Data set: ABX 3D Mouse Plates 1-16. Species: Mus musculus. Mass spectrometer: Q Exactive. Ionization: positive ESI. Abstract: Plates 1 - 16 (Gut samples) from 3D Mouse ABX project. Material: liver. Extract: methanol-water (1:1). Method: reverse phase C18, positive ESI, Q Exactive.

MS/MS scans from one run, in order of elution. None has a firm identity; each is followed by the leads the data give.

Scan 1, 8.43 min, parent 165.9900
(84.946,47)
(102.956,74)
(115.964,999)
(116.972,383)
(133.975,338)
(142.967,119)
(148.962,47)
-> Likely inorganic or metal-containing ion.

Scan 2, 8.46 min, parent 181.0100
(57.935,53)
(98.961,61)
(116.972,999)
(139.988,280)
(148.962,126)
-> Likely inorganic or metal-containing ion.

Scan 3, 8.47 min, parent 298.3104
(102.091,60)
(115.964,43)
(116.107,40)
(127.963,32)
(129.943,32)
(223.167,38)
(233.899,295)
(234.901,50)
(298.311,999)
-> Tentative composition C19H40NO+.

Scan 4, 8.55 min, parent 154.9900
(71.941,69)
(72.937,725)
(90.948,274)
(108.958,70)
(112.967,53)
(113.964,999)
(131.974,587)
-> Likely inorganic or metal-containing ion.

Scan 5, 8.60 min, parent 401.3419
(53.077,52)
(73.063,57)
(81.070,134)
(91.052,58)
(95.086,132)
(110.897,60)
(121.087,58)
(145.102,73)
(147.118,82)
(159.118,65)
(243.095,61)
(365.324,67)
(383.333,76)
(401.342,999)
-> Likely formula C27H44O2 ([M+H]+, ion C27H45O2+).

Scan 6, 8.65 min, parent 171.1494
(55.055,78) = C4H7+
(72.045,735) = C3H6NO+ loss of C6H13N
(83.086,195) = C6H11+ loss of C3H8N2O
(89.071,967) = C3H9N2O+ loss of C6H10
(92.050,43) = C6H6N+ loss of C3H13NO
(93.057,42)
(116.972,184)
(121.957,64)
(122.965,44)
(171.149,999) = C9H19N2O+ (precursor)
-> [M+H]+ of C9H18N2O; best candidate, uncertain: 3-Cyclohexyl-1,1-dimethylurea, CN(C)C(=O)NC1CCCCC1.
Candidates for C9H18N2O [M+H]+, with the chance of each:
- 3-Cyclohexyl-1,1-dimethylurea, CN(C)C(=O)NC1CCCCC1 (0.58)
- none of these (0.42)

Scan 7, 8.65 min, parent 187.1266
(83.086,180) = C6H11+
(88.022,999) = C3H6NS+ loss of C6H13N
(110.982,41)
(116.952,54)
(122.965,276)
(142.068,61) = C7H12NS+ loss of C2H7N
(187.126,353) = C9H19N2S+ (precursor)
-> [M+H]+ of C9H18N2S; best candidate, uncertain: 3-cyclohexyl-1,1-dimethylthiourea, CN(C)C(=S)NC1CCCCC1.
Candidates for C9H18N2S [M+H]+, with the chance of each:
- 3-cyclohexyl-1,1-dimethylthiourea, CN(C)C(=S)NC1CCCCC1 (0.62)
- none of these (0.38)

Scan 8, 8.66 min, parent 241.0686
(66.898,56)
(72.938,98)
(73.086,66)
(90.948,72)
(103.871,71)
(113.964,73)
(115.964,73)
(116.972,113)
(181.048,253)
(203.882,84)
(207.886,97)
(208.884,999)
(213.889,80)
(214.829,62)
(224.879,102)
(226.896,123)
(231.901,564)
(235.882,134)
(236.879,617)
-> Likely inorganic or metal-containing ion.

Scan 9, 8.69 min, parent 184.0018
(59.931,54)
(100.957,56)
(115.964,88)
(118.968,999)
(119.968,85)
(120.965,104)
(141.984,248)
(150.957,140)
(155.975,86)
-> Likely inorganic or metal-containing ion.

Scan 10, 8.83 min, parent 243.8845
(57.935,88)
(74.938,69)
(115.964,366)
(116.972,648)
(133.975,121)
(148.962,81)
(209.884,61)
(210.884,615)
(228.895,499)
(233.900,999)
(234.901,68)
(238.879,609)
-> Likely inorganic or metal-containing ion.

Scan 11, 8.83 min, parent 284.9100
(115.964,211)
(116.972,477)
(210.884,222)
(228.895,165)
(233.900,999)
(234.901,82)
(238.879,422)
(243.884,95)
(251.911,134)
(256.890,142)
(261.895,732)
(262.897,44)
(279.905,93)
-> Likely inorganic or metal-containing ion.

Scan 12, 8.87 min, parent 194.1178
(58.066,209) = C3H8N+
(107.049,29) = C7H7O+ loss of C4H9NO
(135.044,680) = C8H7O2+ loss of C3H9N
(194.118,999) = C11H16NO2+ (precursor)
-> [M]+ of C11H16NO2; best candidate, uncertain: (4-carboxyphenyl)methyl-trimethylazanium, C[N+](C)(C)Cc1ccc(C(=O)O)cc1.
Candidates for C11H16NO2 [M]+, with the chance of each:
- (4-carboxyphenyl)methyl-trimethylazanium, C[N+](C)(C)Cc1ccc(C(=O)O)cc1 (0.58)
- (3-carboxyphenyl)methyl-trimethylazanium, C[N+](C)(C)Cc1cccc(C(=O)O)c1 (0.06)
- none of these (0.36)

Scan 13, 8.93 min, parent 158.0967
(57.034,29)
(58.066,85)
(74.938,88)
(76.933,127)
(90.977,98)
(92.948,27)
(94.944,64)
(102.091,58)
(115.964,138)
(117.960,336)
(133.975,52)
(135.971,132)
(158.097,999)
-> Likely inorganic or metal-containing ion.

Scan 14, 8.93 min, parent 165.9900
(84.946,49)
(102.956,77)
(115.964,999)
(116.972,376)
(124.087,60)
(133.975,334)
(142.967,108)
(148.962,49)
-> Likely inorganic or metal-containing ion.

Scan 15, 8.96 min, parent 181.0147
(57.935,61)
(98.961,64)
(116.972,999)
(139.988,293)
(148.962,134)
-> Likely inorganic or metal-containing ion.

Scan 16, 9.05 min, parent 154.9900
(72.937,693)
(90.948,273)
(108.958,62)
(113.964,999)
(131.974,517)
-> Likely inorganic or metal-containing ion.
